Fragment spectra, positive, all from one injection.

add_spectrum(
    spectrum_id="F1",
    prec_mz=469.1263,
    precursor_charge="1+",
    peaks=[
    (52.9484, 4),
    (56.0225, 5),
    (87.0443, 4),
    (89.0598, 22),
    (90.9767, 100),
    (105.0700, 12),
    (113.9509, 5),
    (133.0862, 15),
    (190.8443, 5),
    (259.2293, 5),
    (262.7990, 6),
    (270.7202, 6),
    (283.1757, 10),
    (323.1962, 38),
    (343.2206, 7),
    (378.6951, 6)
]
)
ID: Small ions: 133.0862 C6H13O3+, 105.0700 C8H9+, 89.0598 C4H9O2+. Often a marker: 133.0862 (polyethylene glycol unit), 89.0598 (polyethylene glycol unit); isomers are possible. No formula scored well. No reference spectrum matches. Eluted at 6.4 min.

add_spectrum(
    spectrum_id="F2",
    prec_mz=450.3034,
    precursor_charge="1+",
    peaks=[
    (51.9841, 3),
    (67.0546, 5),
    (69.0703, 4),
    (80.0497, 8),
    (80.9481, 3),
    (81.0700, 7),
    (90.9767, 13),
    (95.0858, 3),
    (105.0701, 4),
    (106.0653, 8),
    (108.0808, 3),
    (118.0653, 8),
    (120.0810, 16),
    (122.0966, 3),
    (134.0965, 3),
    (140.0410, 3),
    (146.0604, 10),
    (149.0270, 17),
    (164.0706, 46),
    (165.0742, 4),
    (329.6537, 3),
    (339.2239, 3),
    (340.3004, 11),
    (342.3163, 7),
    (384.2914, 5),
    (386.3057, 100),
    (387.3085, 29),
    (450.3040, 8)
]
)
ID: Ranked ion formulas (unconfirmed): C26H44NO3S+ 0.62. If C26H44NO3S+: fragments: 386.3057 C25H40NO2+, 384.2914 C25H38NO2+, 342.3163 C24H40N+, 340.3004 C24H38N+, 164.0706 C9H10NO2+, 149.0270 C5H9O3S+, 146.0604 C9H8NO+, 120.0810 C8H10N+, 118.0653 C8H8N+, 106.0653 C7H8N+, 81.0700 C6H9+, 80.0497 C5H6N+, 69.0703 C5H9+, 67.0546 C5H7+. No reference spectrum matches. Eluted at 6.4 min.

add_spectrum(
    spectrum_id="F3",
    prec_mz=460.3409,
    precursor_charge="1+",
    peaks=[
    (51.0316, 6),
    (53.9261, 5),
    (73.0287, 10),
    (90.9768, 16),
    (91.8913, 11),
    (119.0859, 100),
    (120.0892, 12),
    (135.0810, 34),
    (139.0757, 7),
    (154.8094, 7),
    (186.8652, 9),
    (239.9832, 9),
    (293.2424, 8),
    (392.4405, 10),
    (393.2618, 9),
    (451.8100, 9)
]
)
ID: Likely formula C28H42O4 ([M+NH4]+, ion C28H46NO4+). This scan alone may not settle the call. Eluted at 6.4 min.
Assigned peaks: m/z 73.0287 C3H5O2+ | m/z 119.0859 C9H11+ | m/z 135.0810 C9H11O+ | m/z 139.0757 C8H11O2+

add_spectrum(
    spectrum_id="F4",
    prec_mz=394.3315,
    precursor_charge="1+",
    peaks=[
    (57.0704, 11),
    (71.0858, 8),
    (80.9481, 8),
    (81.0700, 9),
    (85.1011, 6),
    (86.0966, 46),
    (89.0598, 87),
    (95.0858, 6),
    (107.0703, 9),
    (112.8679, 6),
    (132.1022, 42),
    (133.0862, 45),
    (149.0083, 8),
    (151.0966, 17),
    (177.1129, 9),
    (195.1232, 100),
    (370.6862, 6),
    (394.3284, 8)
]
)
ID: Likely formula C24H43NO3 ([M+H]+, ion C24H44NO3+). Class: Carboxylic acids and derivatives. Eluted at 6.7 min.
Assigned peaks: m/z 57.0704 C4H9+ | m/z 71.0858 C5H11+ | m/z 81.0700 C6H9+ | m/z 85.1011 C6H13+ | m/z 86.0966 C5H12N+ | m/z 95.0858 C7H11+ | m/z 107.0703 C4H11O3+ | m/z 132.1022 C6H14NO2+ | m/z 394.3284 C24H44NO3+ precursor

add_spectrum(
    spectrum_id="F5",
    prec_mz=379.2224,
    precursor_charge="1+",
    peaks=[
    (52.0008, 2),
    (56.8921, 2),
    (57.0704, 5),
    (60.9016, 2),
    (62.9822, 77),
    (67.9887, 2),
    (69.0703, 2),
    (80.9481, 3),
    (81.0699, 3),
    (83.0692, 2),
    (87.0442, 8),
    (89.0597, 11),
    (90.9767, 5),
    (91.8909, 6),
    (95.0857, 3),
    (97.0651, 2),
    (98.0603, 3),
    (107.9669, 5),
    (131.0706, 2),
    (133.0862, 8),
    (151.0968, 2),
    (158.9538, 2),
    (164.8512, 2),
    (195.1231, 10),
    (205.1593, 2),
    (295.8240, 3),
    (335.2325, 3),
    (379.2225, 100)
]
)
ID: Small ions: 133.0862 C6H13O3+, 89.0597 C4H9O2+, 87.0442 C4H7O2+, 57.0704 C4H9+. No formula scored well. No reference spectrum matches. Eluted at 6.7 min.

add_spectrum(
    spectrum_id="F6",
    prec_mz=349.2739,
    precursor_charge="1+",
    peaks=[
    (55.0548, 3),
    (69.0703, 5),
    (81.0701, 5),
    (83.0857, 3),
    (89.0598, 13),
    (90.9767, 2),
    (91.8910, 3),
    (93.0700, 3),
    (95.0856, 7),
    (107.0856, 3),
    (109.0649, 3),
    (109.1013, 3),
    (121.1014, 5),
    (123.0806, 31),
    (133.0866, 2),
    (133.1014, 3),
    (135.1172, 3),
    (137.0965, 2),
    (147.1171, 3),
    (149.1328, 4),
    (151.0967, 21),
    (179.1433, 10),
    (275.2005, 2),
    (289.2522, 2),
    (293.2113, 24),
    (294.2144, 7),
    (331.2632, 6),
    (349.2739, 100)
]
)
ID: Likely formula C22H36O3 ([M+H]+, ion C22H37O3+). Eluted at 6.7 min.
Chance of each structure for C22H36O3 [M+H]+: 0.29 12,15-Epoxy-13,14-dimethyleicosa-10,12,14-trienoic acid, CCCCCc1oc(C=CCCCCCCCCC(=O)O)c(C)c1C | 0.71 none of these
Assigned peaks: m/z 55.0548 C4H7+ | m/z 69.0703 C5H9+ | m/z 81.0701 C6H9+ | m/z 83.0857 C6H11+ | m/z 93.0700 C7H9+ | m/z 95.0856 C7H11+ | m/z 107.0856 C8H11+ | m/z 109.0649 C7H9O+ | m/z 109.1013 C8H13+ | m/z 121.1014 C9H13+ | m/z 123.0806 C8H11O+ | m/z 133.1014 C10H13+ | m/z 135.1172 C10H15+ | m/z 137.0965 C9H13O+ | m/z 147.1171 C11H15+ | m/z 149.1328 C11H17+ | m/z 179.1433 C12H19O+ | m/z 275.2005 C18H27O2+ (loss of C4H10O) | m/z 289.2522 C20H33O+ (loss of C2H4O2) | m/z 293.2113 C18H29O3+ (loss of C4H8) | m/z 331.2632 C22H35O2+ (loss of H2O) | m/z 349.2739 C22H37O3+ precursor

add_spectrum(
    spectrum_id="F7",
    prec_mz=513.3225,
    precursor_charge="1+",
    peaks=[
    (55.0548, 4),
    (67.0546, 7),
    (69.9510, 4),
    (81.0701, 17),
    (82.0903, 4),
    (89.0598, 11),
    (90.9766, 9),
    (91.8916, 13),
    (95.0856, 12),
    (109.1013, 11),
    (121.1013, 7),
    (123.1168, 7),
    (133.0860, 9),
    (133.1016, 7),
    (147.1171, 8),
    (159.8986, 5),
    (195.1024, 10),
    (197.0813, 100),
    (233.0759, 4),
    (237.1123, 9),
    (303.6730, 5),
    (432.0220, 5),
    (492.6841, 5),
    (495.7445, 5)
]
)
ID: Likely formula C31H44O6 ([M+H]+, ion C31H45O6+). Eluted at 6.7 min.
Assigned peaks: m/z 55.0548 C4H7+ | m/z 67.0546 C5H7+ | m/z 81.0701 C6H9+ | m/z 95.0856 C7H11+ | m/z 109.1013 C8H13+ | m/z 121.1013 C9H13+ | m/z 123.1168 C9H15+ | m/z 133.1016 C10H13+ | m/z 147.1171 C11H15+ | m/z 195.1024 C11H15O3+ | m/z 197.0813 C10H13O4+ | m/z 237.1123 C13H17O4+

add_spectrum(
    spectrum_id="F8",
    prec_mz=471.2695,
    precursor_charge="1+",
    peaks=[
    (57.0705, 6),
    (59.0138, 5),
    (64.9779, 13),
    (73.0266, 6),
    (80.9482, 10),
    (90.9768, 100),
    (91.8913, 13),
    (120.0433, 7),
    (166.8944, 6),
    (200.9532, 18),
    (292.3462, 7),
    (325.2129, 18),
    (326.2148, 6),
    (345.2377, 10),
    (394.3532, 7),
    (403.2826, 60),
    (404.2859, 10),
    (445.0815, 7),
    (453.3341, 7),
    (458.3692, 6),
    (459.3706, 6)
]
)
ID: Precursor loses C6H10O4 to 325.2129. Small ions: 57.0705 C4H9+. No formula scored well. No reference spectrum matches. Eluted at 6.8 min.

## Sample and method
Sample origin: Homo sapiens
MS platform: Q Exactive
Study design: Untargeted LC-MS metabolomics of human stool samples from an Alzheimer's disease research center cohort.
Material: stool
Title: U19 Stanford ADRC Samples
Tags: metabolomics, stool samples
